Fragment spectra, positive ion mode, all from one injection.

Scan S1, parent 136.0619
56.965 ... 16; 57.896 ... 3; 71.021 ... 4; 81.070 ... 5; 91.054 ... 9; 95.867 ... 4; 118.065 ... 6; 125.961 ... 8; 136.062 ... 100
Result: Best ion formula, uncertain: C5H6N5+. It comes off at 56 s.

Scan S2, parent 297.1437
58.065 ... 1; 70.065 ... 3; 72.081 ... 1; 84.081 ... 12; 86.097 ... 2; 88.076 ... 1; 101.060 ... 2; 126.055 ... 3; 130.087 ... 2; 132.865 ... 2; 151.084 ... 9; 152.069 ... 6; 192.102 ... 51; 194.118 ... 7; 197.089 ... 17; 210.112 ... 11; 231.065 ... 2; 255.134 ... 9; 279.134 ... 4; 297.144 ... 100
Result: Probably not a sample metabolite as such: calcium adduct ion, CaC8H25N4O5+. It comes off at 30 s.

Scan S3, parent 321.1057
84.051 ... 5; 100.998 ... 5 = C2HN2O3+; 123.132 ... 6; 124.913 ... 6; 146.069 ... 6; 256.167 ... 6; 261.084 ... 66 = C11H14N2NaO4+ (C2H4O2 lost); 303.092 ... 6; 321.106 ... 100 = precursor
Result: Best ion formula, uncertain: C13H18N2NaO6+. A better scan would help confirm this. It comes off at 34 s.

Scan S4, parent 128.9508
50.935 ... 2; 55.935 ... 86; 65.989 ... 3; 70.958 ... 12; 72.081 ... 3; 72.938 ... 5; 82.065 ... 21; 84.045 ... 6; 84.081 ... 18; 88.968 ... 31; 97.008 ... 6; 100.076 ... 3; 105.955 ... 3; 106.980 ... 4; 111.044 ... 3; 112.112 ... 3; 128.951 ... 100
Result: Likely inorganic or metal-containing ion. It comes off at 35 s.

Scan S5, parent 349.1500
56.970 ... 4; 70.065 ... 6 = C4H8N+; 80.050 ... 11 = C5H6N+; 84.081 ... 10 = C5H10N+; 86.097 ... 7 = C5H12N+; 109.076 ... 41 = C6H9N2+; 121.076 ... 11 = C7H9N2+; 122.060 ... 22 = C7H8NO+; 138.103 ... 5 = C7H12N3+; 152.070 ... 6; 153.066 ... 7 = C7H9N2O2+ (C9H12N2O3 lost); 182.093 ... 6 = C8H12N3O2+ (C8H9NO3 lost); 183.930 ... 6; 253.965 ... 6; 259.157 ... 8; 303.145 ... 100 = C15H19N4O3+ (CH2O2 lost); 331.141 ... 39 = C16H19N4O4+ (H2O lost); 349.147 ... 27 = precursor
Result: Best ion formula, uncertain: C16H21N4O5+. It comes off at 30 s.

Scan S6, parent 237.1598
56.004 ... 6; 71.972 ... 7; 72.081 ... 58 = C4H10N+ (C9H11NO2 lost); 84.081 ... 9 = C5H10N+ (C8H11NO2 lost); 107.049 ... 47 = C7H7O+ (C6H14N2O lost); 120.081 ... 8 = C8H10N+ (C5H11NO2 lost); 149.060 ... 9 = C9H9O2+ (C4H12N2 lost); 181.133 ... 7 = C10H17N2O+ (C3H4O lost); 214.825 ... 7; 219.113 ... 11; 220.133 ... 100 = C13H18NO2+ (NH3 lost); 237.160 ... 82 = precursor
Result: Tentatively N-(4-aminobutyl)-3-(4-hydroxyphenyl)propanimidic acid, NCCCCNC(=O)CCc1ccc(O)cc1 (C13H20N2O2, [M+H]+). It comes off at 35 s.
Candidates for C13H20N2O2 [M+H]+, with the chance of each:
- N-(4-aminobutyl)-3-(4-hydroxyphenyl)propanimidic acid, NCCCCNC(=O)CCc1ccc(O)cc1 0.61
- N-(4-aminobutyl)-3-(2-hydroxyphenyl)propanamide, NCCCCNC(=O)CCc1ccccc1O 0.04
- none of these 0.35

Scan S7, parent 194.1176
58.066 ... 19 = C3H8N+ (C8H8O2 lost); 68.946 ... 2; 107.049 ... 2; 135.044 ... 64 = C8H7O2+ (C3H9N lost); 140.905 ... 2; 194.117 ... 100 = precursor
Result: Tentatively (4-carboxyphenyl)methyl-trimethylazanium, C[N+](C)(C)Cc1ccc(C(=O)O)cc1 (C11H16NO2, [M]+). It comes off at 65 s.
Candidates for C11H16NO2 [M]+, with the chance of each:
- (4-carboxyphenyl)methyl-trimethylazanium, C[N+](C)(C)Cc1ccc(C(=O)O)cc1 0.58
- (3-carboxyphenyl)methyl-trimethylazanium, C[N+](C)(C)Cc1cccc(C(=O)O)c1 0.06
- none of these 0.36

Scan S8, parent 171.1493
60.026 ... 5; 72.045 ... 57 = C3H6NO+ (C6H13N lost); 72.081 ... 8 = C4H10N+ (C5H9NO lost); 83.086 ... 11 = C6H11+ (C3H8N2O lost); 84.112 ... 6; 86.097 ... 10 = C5H12N+ (C4H7NO lost); 89.071 ... 79 = C3H9N2O+ (C6H10 lost); 134.965 ... 8; 171.149 ... 100 = precursor
Result: Ion C9H19N2O+, likely [M+H]+ of C9H18N2O; structure open. It comes off at 36 s.
Candidates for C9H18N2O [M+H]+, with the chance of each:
- 3-Cyclohexyl-1,1-dimethylurea, CN(C)C(=O)NC1CCCCC1 0.27
- none of these 0.73

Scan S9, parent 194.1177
58.066 ... 14 = C3H8N+ (C8H8O2 lost); 94.065 ... 2 = C6H8N+ (C5H8O2 lost); 135.044 ... 44 = C8H7O2+ (C3H9N lost); 154.890 ... 2; 173.874 ... 2; 182.866 ... 2; 188.924 ... 3; 194.118 ... 100 = precursor
Result: Ion C11H16NO2+, likely [M]+ of C11H16NO2; structure open. It comes off at 35 s.
Candidates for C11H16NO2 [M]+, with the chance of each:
- (4-carboxyphenyl)methyl-trimethylazanium, C[N+](C)(C)Cc1ccc(C(=O)O)cc1 0.29
- (3-carboxyphenyl)methyl-trimethylazanium, C[N+](C)(C)Cc1cccc(C(=O)O)c1 0.03
- none of these 0.68

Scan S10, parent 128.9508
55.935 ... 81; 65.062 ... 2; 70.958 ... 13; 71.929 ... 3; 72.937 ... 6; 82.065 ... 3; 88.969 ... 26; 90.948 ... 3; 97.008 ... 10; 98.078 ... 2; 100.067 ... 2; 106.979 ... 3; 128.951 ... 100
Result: Likely inorganic or metal-containing ion. It comes off at 74 s.

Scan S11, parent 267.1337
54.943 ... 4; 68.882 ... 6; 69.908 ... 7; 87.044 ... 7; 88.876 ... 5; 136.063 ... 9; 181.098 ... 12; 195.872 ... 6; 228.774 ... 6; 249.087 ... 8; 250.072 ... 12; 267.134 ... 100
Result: Best ion formula, uncertain: C13H19N2O4+. A better scan would help confirm this. It comes off at 36 s.

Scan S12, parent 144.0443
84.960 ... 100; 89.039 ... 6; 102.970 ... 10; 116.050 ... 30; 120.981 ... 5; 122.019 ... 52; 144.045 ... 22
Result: Composition C9H6NO+; not identified further. It comes off at 96 s.

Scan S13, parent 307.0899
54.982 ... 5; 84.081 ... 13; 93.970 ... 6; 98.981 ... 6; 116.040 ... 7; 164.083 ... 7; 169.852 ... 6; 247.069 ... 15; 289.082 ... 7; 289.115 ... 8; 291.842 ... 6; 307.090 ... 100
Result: Best ion formula, uncertain: C12H16N2NaO6+. A better scan would help confirm this. It comes off at 32 s.

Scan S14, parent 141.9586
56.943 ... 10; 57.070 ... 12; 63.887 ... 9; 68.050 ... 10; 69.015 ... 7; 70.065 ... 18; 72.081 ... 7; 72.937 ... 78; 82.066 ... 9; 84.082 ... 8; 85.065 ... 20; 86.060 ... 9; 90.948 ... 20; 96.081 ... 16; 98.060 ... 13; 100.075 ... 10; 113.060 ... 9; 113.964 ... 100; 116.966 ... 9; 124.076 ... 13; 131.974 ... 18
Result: Probably not a sample metabolite as such: iron adduct ion, FeC3H4NO2+. It comes off at 33 s.

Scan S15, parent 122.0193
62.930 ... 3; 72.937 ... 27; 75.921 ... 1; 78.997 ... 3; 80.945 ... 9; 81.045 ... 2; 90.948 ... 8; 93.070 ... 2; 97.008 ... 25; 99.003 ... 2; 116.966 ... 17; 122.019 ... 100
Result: No confident formula. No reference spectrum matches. It comes off at 53 s.

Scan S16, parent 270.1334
53.998 ... 3 = C2NO+; 70.065 ... 4 = C4H8N+; 77.921 ... 5; 85.065 ... 15 = C5H9O+ (C8H11NO4 lost); 140.071 ... 40 = C7H10NO2+ (C6H10O3 lost); 169.097 ... 6; 183.149 ... 7; 211.145 ... 19; 221.139 ... 4; 224.128 ... 29 = C12H18NO3+ (CH2O2 lost); 253.166 ... 6; 270.132 ... 100 = precursor
Result: Ion C13H20NO5+, likely [M+H]+ of C13H19NO5; structure open. A better scan would help confirm this. It comes off at 41 s.

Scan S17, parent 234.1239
55.055 ... 5 = C4H7+ (C8H9N3O2 lost); 60.068 ... 5; 70.065 ... 10 = C4H8N+ (C8H8N2O2 lost); 74.060 ... 9 = C3H8NO+ (C9H8N2O lost); 84.081 ... 6 = C5H10N+ (C7H6N2O2 lost); 86.097 ... 6 = C5H12N+ (C7H4N2O2 lost); 132.012 ... 14; 176.071 ... 7 = C10H10NO2+ (C2H6N2 lost); 179.066 ... 7; 188.074 ... 6; 217.098 ... 9 = C12H13N2O2+ (NH3 lost); 234.125 ... 100 = precursor
Result: Ion C12H16N3O2+, likely [M+H]+ of C12H15N3O2; structure open. A better scan would help confirm this. It comes off at 31 s.

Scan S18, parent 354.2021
70.065 ... 3 = C4H8N+; 75.108 ... 2; 84.081 ... 14 = C5H10N+; 86.097 ... 3 = C5H12N+; 130.086 ... 4 = C6H12NO2+; 169.087 ... 2; 191.118 ... 4 = C11H15N2O+ (C6H13NO4 lost); 207.113 ... 3 = C11H15N2O2+ (C6H13NO3 lost); 225.125 ... 3; 270.034 ... 3; 291.170 ... 61 = C16H23N2O3+ (CH5NO2 lost); 309.182 ... 9 = C16H25N2O4+ (CH3NO lost); 354.204 ... 100 = precursor
Result: Best ion formula, uncertain: C17H28N3O5+. It comes off at 29 s.

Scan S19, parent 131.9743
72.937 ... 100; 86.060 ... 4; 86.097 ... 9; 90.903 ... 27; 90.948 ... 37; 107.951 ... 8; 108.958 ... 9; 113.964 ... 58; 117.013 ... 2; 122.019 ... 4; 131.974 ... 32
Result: Likely inorganic or metal-containing ion. It comes off at 65 s.

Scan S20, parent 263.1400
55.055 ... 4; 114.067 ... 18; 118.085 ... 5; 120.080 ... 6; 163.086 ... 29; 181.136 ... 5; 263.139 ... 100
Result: Small ions: 114.067 C4H8N3O+, 55.055 C4H7+. No confident formula. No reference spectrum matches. It comes off at 33 s.

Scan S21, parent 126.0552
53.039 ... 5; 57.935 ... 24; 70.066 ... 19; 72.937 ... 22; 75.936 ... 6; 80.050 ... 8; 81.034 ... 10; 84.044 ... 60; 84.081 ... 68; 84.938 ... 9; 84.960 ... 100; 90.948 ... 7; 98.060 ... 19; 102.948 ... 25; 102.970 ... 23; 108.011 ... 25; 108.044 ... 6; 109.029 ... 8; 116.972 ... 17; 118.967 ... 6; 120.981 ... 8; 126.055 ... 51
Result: Composition C6H8NO2+; not identified further. A better scan would help confirm this. Some main peaks are unassigned, so the spectrum may be mixed. It comes off at 31 s.

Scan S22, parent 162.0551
134.060 ... 11 = C8H8NO+ (CO lost); 144.045 ... 3 = C9H6NO+ (H2O lost); 162.055 ... 100 = precursor
Result: Ion C9H8NO2+, likely [M+H]+ of C9H7NO2; structure open. A better scan would help confirm this. It comes off at 32 s.

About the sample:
Organism or sample type: Mus musculus
Mass spectrometer: Q Exactive
Sample metadata: method: C18 reverse phase, positive mode, Q Exactive; latitude and longitude as deposited: 40.10 N, 107.25 W; strain: C57BL/6N; social defeat: SHC; treatment: heat-killed Mycobacterium vaccae immunization (vs vehicle); material: feces; time: day 62; setting: normal light:dark cycle
Project: ONR Primary - Stool
Keywords: GNPS, stool, sleep, metabolomics
Repository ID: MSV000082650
